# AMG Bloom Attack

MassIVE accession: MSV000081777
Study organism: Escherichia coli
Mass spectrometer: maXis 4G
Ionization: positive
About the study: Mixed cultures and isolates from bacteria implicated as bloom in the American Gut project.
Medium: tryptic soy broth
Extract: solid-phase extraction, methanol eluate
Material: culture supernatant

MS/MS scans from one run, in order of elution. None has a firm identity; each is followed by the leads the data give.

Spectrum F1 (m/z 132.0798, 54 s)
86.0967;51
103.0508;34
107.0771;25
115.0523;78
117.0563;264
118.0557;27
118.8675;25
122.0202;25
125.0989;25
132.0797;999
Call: The ion is C9H10N+. This scan alone may not settle the call.
Assigned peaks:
- m/z 115.0523 C9H7+ (loss of NH3)
- m/z 132.0797 C9H10N+ precursor

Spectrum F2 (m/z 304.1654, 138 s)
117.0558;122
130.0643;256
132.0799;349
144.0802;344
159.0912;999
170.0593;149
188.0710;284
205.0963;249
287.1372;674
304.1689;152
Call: Tentatively tryptophylvaline, CC(C)C(NC(=O)C(N)Cc1c[nH]c2ccccc12)C(=O)O or a related isomer (C16H21N3O3, [M+H]+). Likely class: Carboxylic acids and derivatives.
Ranked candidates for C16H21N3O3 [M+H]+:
- tryptophylvaline, CC(C)C(NC(=O)C(N)Cc1c[nH]c2ccccc12)C(=O)O, p=0.56
- Val-trp, CC(C)C(N)C(=O)NC(Cc1c[nH]c2ccccc12)C(=O)O, p=0.11
- none of these, p=0.33
Assigned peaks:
- m/z 117.0558 C5H9O3+ (loss of C11H13N3)
- m/z 130.0643 C9H8N+ (loss of C7H14N2O3)
- m/z 132.0799 C9H10N+ (loss of C7H12N2O3)
- m/z 144.0802 C10H10N+ (loss of C6H12N2O3)
- m/z 159.0912 C10H11N2+ (loss of C6H11NO3)
- m/z 170.0593 C11H8NO+ (loss of C5H14N2O2)
- m/z 188.0710 C11H10NO2+ (loss of C5H12N2O)
- m/z 205.0963 C11H13N2O2+ (loss of C5H9NO)
- m/z 287.1372 C16H19N2O3+ (loss of NH3)

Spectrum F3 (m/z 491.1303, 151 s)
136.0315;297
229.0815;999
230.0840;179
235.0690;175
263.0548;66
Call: Candidate ion formulas, none certain: C22H23N2O11+ (93% of fragment height). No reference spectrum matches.

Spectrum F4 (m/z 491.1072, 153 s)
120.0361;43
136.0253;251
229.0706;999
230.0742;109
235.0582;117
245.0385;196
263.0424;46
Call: Candidate ion formulas, none certain: C17H23N4O11S+ (97% of fragment height). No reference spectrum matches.

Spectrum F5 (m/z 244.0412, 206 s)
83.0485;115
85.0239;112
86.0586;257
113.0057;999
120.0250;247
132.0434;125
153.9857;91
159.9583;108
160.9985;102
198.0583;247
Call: By mass alone: 86.0586 C4H8NO+. No confident formula. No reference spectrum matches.

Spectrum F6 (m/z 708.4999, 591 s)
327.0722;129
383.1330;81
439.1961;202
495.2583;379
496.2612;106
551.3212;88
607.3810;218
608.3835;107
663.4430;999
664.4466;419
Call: Precursor loses C2H7N to 663.4430. Candidate ion formulas, none certain: C40H70NO9+ (98% of fragment height). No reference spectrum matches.
